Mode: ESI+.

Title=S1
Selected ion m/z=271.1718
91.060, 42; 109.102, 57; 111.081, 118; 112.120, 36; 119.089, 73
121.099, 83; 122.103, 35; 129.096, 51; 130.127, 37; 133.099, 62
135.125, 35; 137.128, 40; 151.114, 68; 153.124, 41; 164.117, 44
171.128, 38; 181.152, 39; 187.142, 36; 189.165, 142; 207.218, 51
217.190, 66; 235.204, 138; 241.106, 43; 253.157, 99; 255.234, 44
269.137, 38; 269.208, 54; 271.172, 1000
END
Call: By mass alone: 111.081 C7H11O+, 109.102 C8H13+. No formula scored well. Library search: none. tR 5.5 min.

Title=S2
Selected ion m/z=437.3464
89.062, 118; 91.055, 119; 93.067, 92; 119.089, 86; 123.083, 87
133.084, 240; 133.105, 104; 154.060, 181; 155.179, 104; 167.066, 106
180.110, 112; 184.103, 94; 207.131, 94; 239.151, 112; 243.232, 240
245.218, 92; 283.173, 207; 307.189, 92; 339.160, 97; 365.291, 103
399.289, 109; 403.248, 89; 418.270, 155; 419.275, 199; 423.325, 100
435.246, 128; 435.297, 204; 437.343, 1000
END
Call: Ion formula probably C23H49O7+. tR 5.8 min.

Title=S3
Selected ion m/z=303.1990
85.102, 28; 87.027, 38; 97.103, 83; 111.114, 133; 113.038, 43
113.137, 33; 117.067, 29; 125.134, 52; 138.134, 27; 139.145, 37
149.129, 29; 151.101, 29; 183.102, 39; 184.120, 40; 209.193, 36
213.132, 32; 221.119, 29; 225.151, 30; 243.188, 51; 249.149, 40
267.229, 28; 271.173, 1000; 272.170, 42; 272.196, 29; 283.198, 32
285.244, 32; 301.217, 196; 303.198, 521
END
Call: Neutral losses: CH4O to 271.173. Formula candidates: C16H31O3S+ (35% of fragment height). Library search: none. tR 5.4 min.

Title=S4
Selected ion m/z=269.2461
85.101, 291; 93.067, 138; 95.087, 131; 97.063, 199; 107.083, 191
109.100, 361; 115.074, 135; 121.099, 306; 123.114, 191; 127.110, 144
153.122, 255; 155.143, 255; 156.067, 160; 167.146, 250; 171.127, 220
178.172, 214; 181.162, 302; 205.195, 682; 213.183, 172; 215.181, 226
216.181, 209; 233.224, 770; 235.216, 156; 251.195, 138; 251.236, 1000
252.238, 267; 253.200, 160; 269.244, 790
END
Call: The ion is C17H33O2+. tR 6.1 min.

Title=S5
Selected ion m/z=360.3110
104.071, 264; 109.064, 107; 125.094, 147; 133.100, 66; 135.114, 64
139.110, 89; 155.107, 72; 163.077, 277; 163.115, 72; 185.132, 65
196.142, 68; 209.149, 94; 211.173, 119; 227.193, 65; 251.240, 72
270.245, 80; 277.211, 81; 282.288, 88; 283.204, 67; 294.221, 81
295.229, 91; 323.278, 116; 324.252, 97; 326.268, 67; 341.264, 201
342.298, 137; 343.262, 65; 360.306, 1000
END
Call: Ion formula probably C20H42NO4+. This scan alone may not settle the call. tR 6.0 min.

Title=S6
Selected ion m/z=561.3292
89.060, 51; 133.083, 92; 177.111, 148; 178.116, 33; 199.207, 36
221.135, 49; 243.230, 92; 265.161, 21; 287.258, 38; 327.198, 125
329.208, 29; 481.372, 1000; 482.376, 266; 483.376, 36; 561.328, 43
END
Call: [M+H]+ of C25H52O11S; probably CCCCCCCCCCCOCCOCCOCCOCCOCCOCCOCCOS(=O)(=O)O or a near isomer. Class: Organic sulfuric acids and derivatives. tR 5.8 min.
Structure candidates for C25H52O11S [M+H]+, most likely first: CCCCCCCCCCCOCCOCCOCCOCCOCCOCCOCCOS(=O)(=O)O: 0.73 | other: 0.27
Fragment ions: 89.060 C4H9O2+ | 177.111 C8H17O4+ | 221.135 C14H21S+ | 243.230 C15H31O2+ | 327.198 C14H31O8+ | 481.372 C25H53O8+ (loss of SO3) | 561.328 precursor

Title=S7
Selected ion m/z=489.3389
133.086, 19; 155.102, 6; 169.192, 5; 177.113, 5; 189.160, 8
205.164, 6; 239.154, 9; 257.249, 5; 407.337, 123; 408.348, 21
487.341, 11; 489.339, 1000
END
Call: Ion formula probably C24H50NaO8+. This ion alone may not settle the call. tR 6.0 min.
Fragment ions: 133.086 C6H13O3+ | 177.113 C8H17O4+ | 257.249 C16H33O2+ | 407.337 C22H47O6+ (loss of C2H3NaO2) | 489.339 precursor

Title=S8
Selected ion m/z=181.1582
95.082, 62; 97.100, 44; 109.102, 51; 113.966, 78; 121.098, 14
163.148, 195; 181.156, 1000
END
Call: Neutral losses: H2O to 163.148. By mass alone: 163.148 C12H19+, 97.100 C7H13+. No formula scored well. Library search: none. tR 5.8 min.

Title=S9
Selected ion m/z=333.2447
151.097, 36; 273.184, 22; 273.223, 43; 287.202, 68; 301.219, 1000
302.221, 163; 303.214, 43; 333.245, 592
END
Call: Ion C18H37O3S+, likely [M+H]+ of C18H36O3S; structure open. This scan alone may not settle the call. tR 6.3 min.
Fragment ions: 273.223 C16H33OS+ (loss of C2H4O2) | 287.202 C16H31O2S+ (loss of C2H6O) | 301.219 C17H33O2S+ (loss of CH4O) | 333.245 precursor

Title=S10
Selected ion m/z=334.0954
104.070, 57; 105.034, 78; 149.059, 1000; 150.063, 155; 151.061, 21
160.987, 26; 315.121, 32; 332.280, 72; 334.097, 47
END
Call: By mass alone: 104.070 C4H10NO2+. No formula scored well. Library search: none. tR 5.4 min.

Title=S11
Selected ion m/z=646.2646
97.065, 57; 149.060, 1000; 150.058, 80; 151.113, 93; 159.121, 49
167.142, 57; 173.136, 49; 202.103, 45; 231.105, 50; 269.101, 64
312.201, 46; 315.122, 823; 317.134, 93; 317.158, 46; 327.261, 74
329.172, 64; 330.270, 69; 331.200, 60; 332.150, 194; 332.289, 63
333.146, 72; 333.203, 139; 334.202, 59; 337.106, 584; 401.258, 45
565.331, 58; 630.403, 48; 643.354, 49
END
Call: [2M+NH4]+ of C18H18O5; best candidate, uncertain: Diethylene glycol dibenzoate, O=C(OCCOCCOC(=O)c1ccccc1)c1ccccc1. This ion alone may not settle the call. tR 5.5 min.
Fragment ions: 97.065 C6H9O+ | 149.060 C9H9O2+ | 167.142 C11H19O+ | 269.101 C13H17O6+ | 315.122 C18H19O5+ | 317.134 C25H17+ | 317.158 C15H25O7+ | 329.172 C20H25O4+ | 332.150 C18H22NO5+ | 333.146 C22H21O3+ | 333.203 C20H29O4+ | 334.202 C19H28NO4+ | 337.106 C20H17O5+

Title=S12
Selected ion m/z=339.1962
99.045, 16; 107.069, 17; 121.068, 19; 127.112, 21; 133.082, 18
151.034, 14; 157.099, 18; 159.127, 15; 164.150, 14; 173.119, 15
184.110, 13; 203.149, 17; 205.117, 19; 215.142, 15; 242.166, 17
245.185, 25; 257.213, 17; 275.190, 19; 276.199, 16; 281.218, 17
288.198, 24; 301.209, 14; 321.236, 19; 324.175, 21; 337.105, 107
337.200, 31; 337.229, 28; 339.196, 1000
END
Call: By mass alone: 127.112 C8H15O+, 107.069 C4H11O3+. No formula scored well. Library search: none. tR 5.5 min.

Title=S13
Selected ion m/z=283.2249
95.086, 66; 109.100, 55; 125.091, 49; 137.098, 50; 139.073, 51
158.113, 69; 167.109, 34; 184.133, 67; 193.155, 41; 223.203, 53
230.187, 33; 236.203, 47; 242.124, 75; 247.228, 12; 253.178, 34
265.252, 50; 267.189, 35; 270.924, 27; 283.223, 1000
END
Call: Neutral losses: C2H4O2 to 223.203. By mass alone: 95.086 C7H11+. No formula scored well. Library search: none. tR 5.4 min.

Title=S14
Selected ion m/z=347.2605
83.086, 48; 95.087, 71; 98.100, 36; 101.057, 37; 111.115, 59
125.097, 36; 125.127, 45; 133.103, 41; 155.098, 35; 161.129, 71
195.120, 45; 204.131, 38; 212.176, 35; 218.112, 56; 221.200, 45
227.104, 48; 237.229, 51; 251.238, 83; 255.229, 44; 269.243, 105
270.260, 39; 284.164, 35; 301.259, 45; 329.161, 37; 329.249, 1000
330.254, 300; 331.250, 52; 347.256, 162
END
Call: Ion formula probably C19H39O3S+. tR 6.0 min.
Fragment ions: 83.086 C6H11+ | 111.115 C8H15+ | 133.103 C7H17S+ | 251.238 C17H31O+ (loss of C2H8O2S) | 255.229 C16H31O2+ (loss of C3H8OS) | 329.249 C19H37O2S+ (loss of H2O) | 347.256 precursor

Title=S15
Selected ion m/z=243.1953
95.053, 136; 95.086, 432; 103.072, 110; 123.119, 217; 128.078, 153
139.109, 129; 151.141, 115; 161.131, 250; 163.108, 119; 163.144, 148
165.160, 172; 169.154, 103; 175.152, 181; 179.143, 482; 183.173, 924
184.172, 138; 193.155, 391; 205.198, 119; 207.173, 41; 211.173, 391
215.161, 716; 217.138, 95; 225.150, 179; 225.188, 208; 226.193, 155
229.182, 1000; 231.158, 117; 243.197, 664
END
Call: Ion C14H27O3+, likely [M+H]+ of C14H26O3; structure open. tR 5.9 min.

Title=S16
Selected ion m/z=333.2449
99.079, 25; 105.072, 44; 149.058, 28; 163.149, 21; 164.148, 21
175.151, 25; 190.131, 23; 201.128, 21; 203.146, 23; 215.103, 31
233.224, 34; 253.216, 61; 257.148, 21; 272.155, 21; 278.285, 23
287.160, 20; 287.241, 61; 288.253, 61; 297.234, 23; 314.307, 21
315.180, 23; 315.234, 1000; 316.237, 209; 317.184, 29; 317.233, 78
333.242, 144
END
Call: Ion formula probably C21H33O3+. This scan alone may not settle the call. tR 5.6 min.

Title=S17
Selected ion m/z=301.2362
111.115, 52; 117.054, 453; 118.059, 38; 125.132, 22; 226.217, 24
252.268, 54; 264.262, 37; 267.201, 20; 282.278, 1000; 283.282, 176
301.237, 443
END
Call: By mass alone: 117.054 C5H9O3+, 111.115 C8H15+. No formula scored well. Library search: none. tR 5.6 min.

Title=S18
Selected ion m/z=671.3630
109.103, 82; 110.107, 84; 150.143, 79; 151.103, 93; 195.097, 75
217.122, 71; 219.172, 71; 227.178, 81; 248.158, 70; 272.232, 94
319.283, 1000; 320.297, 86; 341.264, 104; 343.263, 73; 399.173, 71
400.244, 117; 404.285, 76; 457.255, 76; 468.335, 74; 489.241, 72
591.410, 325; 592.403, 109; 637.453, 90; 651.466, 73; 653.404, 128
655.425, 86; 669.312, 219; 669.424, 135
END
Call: Ion formula probably C29H60NaO13S+. This ion alone may not settle the call. tR 5.8 min.
Fragment ions: 217.122 C14H17O2+ | 319.283 C18H39O4+ | 341.264 C18H38NaO4+ | 591.410 C29H60NaO10+ (loss of SO3)

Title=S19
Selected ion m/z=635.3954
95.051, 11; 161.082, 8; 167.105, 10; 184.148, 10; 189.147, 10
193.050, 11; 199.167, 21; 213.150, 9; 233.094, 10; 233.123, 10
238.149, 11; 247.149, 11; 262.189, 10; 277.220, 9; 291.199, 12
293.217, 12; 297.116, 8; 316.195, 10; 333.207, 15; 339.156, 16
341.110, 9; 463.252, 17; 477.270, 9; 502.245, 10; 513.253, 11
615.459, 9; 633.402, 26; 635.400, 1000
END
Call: The ion is C30H60NaO12+. This ion alone may not settle the call. tR 5.7 min.

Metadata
Species: Homo sapiens
Acquired on: maXis
Study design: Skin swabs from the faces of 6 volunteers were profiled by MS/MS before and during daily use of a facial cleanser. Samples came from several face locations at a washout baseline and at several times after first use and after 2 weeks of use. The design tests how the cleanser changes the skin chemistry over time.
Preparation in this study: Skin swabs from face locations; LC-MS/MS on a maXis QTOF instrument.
Sample metadata: time: day 1, 8 hours after first use; treatment: Colgate facial cleanser; material: facial skin swab
Title: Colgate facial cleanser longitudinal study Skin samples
Keywords: Facial cleanser, skin, temporal
Accession: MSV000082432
